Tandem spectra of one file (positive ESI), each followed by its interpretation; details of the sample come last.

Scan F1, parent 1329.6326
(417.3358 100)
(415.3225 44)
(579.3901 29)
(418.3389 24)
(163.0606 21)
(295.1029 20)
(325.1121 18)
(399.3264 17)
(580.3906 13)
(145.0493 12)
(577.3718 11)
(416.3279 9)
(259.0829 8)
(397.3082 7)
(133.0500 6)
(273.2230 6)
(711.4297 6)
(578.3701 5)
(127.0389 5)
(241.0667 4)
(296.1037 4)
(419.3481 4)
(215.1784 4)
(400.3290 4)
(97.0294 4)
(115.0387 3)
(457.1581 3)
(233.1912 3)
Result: Best ion formula, uncertain: C61H101O31+. It comes off at 4.4 min.
Peak assignments: 417.3358 C27H45O3+; 415.3225 C27H43O3+; 399.3264 C27H43O2+; 325.1121 C12H21O10+; 295.1029 C11H19O9+; 273.2230 C19H29O+; 259.0829 C11H15O7+; 163.0606 C6H11O5+; 145.0493 C6H9O4+; 133.0500 C5H9O4+; 127.0389 C6H7O3+

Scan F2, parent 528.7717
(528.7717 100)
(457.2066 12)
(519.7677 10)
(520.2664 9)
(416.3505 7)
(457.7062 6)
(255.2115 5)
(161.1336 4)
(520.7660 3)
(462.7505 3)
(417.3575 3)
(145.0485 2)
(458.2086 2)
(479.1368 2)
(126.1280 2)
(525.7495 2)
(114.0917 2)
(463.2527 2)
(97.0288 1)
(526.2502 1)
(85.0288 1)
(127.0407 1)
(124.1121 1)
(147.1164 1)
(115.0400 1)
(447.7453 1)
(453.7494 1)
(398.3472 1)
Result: By mass alone: 161.1336 C12H17+, 147.1164 C11H15+, 126.1280 C8H16N+, 124.1121 C8H14N+, 115.0400 C5H7O3+, 114.0917 C6H12NO+, 97.0288 C5H5O2+, 85.0288 C4H5O2+. No formula scored well. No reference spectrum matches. It comes off at 4.5 min.

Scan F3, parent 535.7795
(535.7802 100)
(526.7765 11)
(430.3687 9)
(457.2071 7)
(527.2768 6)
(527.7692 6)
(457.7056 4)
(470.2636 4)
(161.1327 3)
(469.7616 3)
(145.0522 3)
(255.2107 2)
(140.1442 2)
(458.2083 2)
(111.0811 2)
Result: By mass alone: 161.1327 C12H17+, 140.1442 C9H18N+, 111.0811 C7H11O+. No formula scored well. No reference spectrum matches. It comes off at 4.7 min.

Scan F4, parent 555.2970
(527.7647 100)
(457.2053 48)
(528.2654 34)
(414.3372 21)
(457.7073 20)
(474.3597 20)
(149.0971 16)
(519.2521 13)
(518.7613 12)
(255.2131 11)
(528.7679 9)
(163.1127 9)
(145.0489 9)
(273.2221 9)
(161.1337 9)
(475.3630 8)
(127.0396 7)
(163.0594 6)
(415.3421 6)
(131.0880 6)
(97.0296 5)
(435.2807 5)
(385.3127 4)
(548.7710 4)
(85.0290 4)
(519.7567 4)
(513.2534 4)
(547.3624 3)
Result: By mass alone: 163.1127 C11H15O+, 161.1337 C12H17+, 149.0971 C10H13O+, 127.0396 C6H7O3+. No formula scored well. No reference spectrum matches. It comes off at 4.3 min.

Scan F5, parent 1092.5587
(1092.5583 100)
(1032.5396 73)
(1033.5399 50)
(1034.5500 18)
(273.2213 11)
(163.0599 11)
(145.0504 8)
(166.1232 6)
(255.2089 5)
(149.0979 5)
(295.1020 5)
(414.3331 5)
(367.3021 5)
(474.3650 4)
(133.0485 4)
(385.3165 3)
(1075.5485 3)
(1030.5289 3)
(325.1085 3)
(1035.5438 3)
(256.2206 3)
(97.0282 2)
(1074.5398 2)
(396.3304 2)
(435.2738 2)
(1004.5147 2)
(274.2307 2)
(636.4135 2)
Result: Best ion formula, uncertain: C52H86NO23+. It comes off at 4.5 min.
Candidates for C52H85NO23 [M+H]+, with the chance of each: CC(=O)OC1CC(C)CNC12OC1CC3C4CCC5CC(OC6OC(CO)C(OC7OC(CO)C(O)C(OC8OCC(O)C(O)C8O)C7OC7OC(CO)C(O)C(O)C7O)C(O)C6O)CCC5(C)C4CCC3(C)C1C2C, p=0.40; something else, p=0.60
Peak assignments: 1092.5583 C52H86NO23+ precursor; 1032.5396 C50H82NO21+; 1030.5289 C50H80NO21+; 367.3021 C26H39O+; 295.1020 C11H19O9+; 273.2213 C19H29O+; 166.1232 C10H16NO+; 163.0599 C6H11O5+; 145.0504 C6H9O4+

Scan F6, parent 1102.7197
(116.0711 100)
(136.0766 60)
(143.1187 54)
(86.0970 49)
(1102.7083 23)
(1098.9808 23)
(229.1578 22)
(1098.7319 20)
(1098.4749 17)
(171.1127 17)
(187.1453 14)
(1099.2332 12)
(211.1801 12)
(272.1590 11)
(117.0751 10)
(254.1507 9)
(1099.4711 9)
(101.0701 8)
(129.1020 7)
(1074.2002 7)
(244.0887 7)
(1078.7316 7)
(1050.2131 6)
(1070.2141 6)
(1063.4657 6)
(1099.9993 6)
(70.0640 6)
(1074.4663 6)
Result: By mass alone: 143.1187 C7H15N2O+, 136.0766 C8H10NO+, 116.0711 C5H10NO2+, 86.0970 C5H12N+. Often a marker: 136.0766 (tyrosine immonium), 86.0970 (leucine or isoleucine immonium); isomers are possible. No formula scored well. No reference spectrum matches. It comes off at 5.3 min.

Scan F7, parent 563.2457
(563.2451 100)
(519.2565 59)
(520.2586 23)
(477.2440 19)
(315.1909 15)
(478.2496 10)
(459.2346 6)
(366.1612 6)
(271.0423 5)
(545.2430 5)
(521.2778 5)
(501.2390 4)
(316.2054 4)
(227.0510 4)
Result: Best ion formula, uncertain: C27H40NaO11+. This ion alone may not settle the call. It comes off at 4.9 min.
Peak assignments: 563.2451 C27H40NaO11+ precursor; 519.2565 C26H40NaO9+; 459.2346 C24H36NaO7+; 271.0423 C9H12NaO8+

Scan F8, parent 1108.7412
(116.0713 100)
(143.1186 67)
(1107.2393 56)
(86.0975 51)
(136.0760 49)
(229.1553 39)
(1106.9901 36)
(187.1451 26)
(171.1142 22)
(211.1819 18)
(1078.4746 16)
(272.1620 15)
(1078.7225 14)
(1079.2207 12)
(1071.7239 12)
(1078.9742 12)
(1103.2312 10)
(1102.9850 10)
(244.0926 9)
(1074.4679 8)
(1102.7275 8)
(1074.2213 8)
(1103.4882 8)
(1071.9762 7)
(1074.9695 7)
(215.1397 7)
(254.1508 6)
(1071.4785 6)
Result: By mass alone: 143.1186 C7H15N2O+, 116.0713 C5H10NO2+, 86.0975 C5H12N+. Often a marker: 86.0975 (leucine or isoleucine immonium); isomers are possible. No formula scored well. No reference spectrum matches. It comes off at 5.3 min.

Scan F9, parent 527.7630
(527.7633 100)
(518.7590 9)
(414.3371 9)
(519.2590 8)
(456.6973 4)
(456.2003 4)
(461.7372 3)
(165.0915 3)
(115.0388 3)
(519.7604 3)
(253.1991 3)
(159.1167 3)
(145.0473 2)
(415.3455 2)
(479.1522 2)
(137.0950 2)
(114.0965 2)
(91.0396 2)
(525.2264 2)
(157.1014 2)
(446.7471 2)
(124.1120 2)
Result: By mass alone: 159.1167 C12H15+, 157.1014 C12H13+, 124.1120 C8H14N+, 115.0388 C5H7O3+, 91.0396 C3H7O3+. No formula scored well. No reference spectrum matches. It comes off at 4.5 min.

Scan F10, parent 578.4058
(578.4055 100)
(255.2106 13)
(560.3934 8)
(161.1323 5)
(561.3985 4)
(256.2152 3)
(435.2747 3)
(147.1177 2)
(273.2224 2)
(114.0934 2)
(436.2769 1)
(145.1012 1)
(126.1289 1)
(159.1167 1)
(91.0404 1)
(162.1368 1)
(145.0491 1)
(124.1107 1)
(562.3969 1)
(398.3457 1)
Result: Likely CC1CCC2(NC1)OC1CC3C4CCC5CC(OC6OC(CO)C(O)C(O)C6O)CCC5(C)C4CCC3(C)C1C2C or a close isomer (C33H55NO7, [M+H]+). Class: Steroids and steroid derivatives. It comes off at 4.5 min.
Candidates for C33H55NO7 [M+H]+, with the chance of each: CC1CCC2(NC1)OC1CC3C4CCC5CC(OC6OC(CO)C(O)C(O)C6O)CCC5(C)C4CCC3(C)C1C2C, p=0.71; something else, p=0.29
Peak assignments: 578.4055 C33H56NO7+ precursor; 560.3934 C33H54NO6+; 435.2747 C25H39O6+; 273.2224 C19H29O+; 255.2106 C19H27+; 161.1323 C12H17+; 159.1167 C12H15+; 147.1177 C11H15+; 145.1012 C11H13+; 145.0491 C6H9O4+; 126.1289 C8H16N+

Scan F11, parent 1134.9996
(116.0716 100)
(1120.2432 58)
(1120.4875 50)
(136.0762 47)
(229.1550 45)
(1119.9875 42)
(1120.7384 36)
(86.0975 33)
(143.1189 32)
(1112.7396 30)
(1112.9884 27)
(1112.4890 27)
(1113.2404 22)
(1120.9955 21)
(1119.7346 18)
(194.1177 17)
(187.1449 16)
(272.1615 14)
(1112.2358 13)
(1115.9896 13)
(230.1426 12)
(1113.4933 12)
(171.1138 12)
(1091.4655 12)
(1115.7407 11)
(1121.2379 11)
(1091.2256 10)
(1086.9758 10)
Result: By mass alone: 143.1189 C7H15N2O+, 136.0762 C8H10NO+, 116.0716 C5H10NO2+, 86.0975 C5H12N+. Often a marker: 136.0762 (tyrosine immonium), 86.0975 (leucine or isoleucine immonium); isomers are possible. No formula scored well. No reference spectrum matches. It comes off at 5.1 min.

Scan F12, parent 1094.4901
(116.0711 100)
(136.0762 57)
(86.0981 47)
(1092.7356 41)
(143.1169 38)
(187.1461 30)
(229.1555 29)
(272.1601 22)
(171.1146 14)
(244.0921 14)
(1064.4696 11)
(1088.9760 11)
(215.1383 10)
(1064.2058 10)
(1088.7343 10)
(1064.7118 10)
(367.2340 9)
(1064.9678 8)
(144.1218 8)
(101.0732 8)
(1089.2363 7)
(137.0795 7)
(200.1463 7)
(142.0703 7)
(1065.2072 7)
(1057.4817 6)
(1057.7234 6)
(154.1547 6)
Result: By mass alone: 136.0762 C8H10NO+, 116.0711 C5H10NO2+. Often a marker: 136.0762 (tyrosine immonium); isomers are possible. No formula scored well. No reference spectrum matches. It comes off at 5.2 min.

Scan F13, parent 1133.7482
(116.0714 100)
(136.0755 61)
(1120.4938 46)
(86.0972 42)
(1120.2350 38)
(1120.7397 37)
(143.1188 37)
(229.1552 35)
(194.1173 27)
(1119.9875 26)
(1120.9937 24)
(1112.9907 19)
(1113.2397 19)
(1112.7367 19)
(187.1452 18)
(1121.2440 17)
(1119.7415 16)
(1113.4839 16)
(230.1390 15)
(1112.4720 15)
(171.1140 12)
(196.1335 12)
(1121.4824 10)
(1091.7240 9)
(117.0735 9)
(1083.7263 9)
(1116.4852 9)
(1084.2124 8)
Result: By mass alone: 143.1188 C7H15N2O+, 116.0714 C5H10NO2+, 86.0972 C5H12N+. Often a marker: 86.0972 (leucine or isoleucine immonium); isomers are possible. No formula scored well. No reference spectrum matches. It comes off at 5.1 min.

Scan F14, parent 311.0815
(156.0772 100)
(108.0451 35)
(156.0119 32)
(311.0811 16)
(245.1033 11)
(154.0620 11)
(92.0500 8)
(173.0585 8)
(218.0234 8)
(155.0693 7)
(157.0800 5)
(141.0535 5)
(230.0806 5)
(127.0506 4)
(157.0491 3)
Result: [M+H]+ of C12H14N4O4S, probably Sulfadimethoxine, COc1cc(NS(=O)(=O)c2ccc(N)cc2)nc(OC)n1. It comes off at 4.3 min.
Candidates for C12H14N4O4S [M+H]+, with the chance of each: Sulfadimethoxine, COc1cc(NS(=O)(=O)c2ccc(N)cc2)nc(OC)n1, p=0.79; sulphamoprine, COc1cc(OC)nc(NS(=O)(=O)c2ccc(N)cc2)n1, p=0.09; Sulfadoxine, COc1ncnc(NS(=O)(=O)c2ccc(N)cc2)c1OC, p=0.05; something else, p=0.07
Peak assignments: 311.0811 C12H15N4O4S+ precursor; 245.1033 C12H13N4O2+; 218.0234 C6H8N3O4S+ (*S(=O)(=O)Nc1cc(OC)nc(OC)n1); 156.0772 C6H10N3O2+ (*Nc1cc(OC)nc(OC)n1); 156.0119 C6H6NO2S+ (*S(=O)(=O)c1ccc(N)cc1); 154.0620 C6H8N3O2+ (*Nc1cc(OC)nc(OC)n1); 127.0506 C5H7N2O2+; 108.0451 C6H6NO+; 92.0500 C6H6N+ (*c1ccc(N)cc1)

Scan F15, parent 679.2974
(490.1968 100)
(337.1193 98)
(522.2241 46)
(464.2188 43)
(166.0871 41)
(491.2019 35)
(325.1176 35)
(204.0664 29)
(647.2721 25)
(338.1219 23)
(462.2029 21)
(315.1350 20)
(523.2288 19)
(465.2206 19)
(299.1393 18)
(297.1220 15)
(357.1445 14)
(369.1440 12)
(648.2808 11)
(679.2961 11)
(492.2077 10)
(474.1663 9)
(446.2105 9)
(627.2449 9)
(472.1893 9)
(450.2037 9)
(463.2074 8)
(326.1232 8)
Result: Tentatively Hv-NCC-1, COC(=O)C1C(=O)c2c([nH]c(Cc3[nH]c(C=O)c(C)c3CCO)c2C)C1c1[nH]c(CC2NC(=O)C(C(O)CO)=C2C)c(C)c1CCC(=O)O (C35H42N4O10, [M+H]+). Class: Tetrapyrroles and derivatives. It comes off at 4.3 min.
Candidates for C35H42N4O10 [M+H]+, with the chance of each: Hv-NCC-1, COC(=O)C1C(=O)c2c([nH]c(Cc3[nH]c(C=O)c(C)c3CCO)c2C)C1c1[nH]c(CC2NC(=O)C(C(O)CO)=C2C)c(C)c1CCC(=O)O, p=0.68; something else, p=0.32
Peak assignments: 679.2961 C35H43N4O10+ precursor; 648.2808 C34H40N4O9+•; 647.2721 C34H39N4O9+; 627.2449 C34H35N4O8+; 522.2241 C28H32N3O7+; 490.1968 C27H28N3O6+; 474.1663 C26H24N3O6+; 472.1893 C27H26N3O5+; 464.2188 C26H30N3O5+; 462.2029 C26H28N3O5+; 450.2037 C25H28N3O5+; 369.1440 C20H21N2O5+; 357.1445 C19H21N2O5+; 337.1193 C19H17N2O4+; 325.1176 C18H17N2O4+; 315.1350 C17H19N2O4+; 299.1393 C17H19N2O3+; 297.1220 C14H19NO6+•; 204.0664 C11H10NO3+; 166.0871 C9H12NO2+

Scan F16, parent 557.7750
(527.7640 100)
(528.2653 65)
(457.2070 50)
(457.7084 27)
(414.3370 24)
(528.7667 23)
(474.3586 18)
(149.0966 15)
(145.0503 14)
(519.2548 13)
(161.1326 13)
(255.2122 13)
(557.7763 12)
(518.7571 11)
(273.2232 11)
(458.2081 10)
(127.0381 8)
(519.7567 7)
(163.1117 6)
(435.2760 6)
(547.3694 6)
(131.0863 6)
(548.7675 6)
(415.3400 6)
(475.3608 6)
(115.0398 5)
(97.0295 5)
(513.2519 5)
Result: Precursor loses CH2O to 527.7640. By mass alone: 161.1326 C12H17+, 149.0966 C10H13O+, 131.0863 C10H11+, 115.0398 C5H7O3+, 97.0295 C5H5O2+. No formula scored well. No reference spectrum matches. It comes off at 4.3 min.

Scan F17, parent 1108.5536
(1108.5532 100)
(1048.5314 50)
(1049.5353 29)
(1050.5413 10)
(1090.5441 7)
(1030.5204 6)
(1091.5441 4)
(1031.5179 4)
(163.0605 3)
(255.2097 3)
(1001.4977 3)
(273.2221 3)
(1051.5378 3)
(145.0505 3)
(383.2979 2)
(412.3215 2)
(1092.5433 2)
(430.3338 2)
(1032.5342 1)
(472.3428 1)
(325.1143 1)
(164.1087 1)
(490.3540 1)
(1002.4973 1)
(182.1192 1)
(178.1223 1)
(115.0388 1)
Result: Precursor loses H2O to 1090.5441, C2H4O2 to 1048.5314. No formula scored well. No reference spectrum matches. It comes off at 4.2 min.

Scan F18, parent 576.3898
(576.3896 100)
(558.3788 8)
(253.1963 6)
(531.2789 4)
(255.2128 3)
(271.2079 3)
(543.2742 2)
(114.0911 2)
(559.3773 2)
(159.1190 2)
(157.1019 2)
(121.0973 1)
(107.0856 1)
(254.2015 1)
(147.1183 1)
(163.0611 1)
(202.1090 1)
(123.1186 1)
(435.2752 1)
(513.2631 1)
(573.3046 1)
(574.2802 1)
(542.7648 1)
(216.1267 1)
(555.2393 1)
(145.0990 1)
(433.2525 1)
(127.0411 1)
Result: Ion C33H54NO7+, likely [M+H]+ of C33H53NO7; structure open. It comes off at 4.5 min.
Candidates, with the chance of each: 3beta-{O-glucopyranosyloxy}-22alphaN-spirosol-5-ene, CC1CCC2(NC1)OC1CC3C4CC=C5CC(OC6OC(CO)C(O)C(O)C6O)CCC5(C)C4CCC3(C)C1C2C as [M+H]+, p=0.37; CC1CCC2(OC1)OC1CC3C4CC=C5CC(OC6OC7COC(C7O)C6O)CCC5(C)C4CCC3(C)C1C2C as [M+NH4]+, p=0.11; something else, p=0.52
Peak assignments: 576.3896 C33H54NO7+ precursor; 558.3788 C33H52NO6+; 435.2752 C25H39O6+; 271.2079 C19H27O+; 255.2128 C19H27+; 253.1963 C19H25+; 202.1090 C9H16NO4+; 163.0611 C6H11O5+; 157.1019 C12H13+; 127.0411 C9H5N+•; 114.0911 C6H12NO+; 107.0856 C8H11+

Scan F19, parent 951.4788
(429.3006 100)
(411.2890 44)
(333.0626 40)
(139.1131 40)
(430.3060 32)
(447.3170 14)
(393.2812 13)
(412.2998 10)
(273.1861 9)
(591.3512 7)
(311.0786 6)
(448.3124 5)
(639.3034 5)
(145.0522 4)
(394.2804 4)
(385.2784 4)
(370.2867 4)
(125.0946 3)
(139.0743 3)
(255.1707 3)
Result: Ion C45H75O21+, likely [M+H]+ of C45H74O21; structure open. Class: Steroids and steroid derivatives. It comes off at 4.3 min.
Peak assignments: 639.3034 C32H47O13+; 591.3512 C33H51O9+; 429.3006 C27H41O4+; 412.2998 C27H40O3+•; 411.2890 C27H39O3+; 393.2812 C27H37O2+; 333.0626 C16H13O8+; 311.0786 C14H15O8+; 273.1861 C18H25O2+; 139.1131 C9H15O+

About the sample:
Source given for the study: food metagenome
Mass spectrometer: maXis
Study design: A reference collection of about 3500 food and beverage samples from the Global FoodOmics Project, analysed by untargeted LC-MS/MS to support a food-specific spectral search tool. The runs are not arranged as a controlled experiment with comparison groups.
Extract: ethanol
Material: food and beverage
Method: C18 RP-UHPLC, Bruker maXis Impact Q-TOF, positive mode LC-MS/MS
Project: Global Foodomics dataset 3500
Tags: food
MassIVE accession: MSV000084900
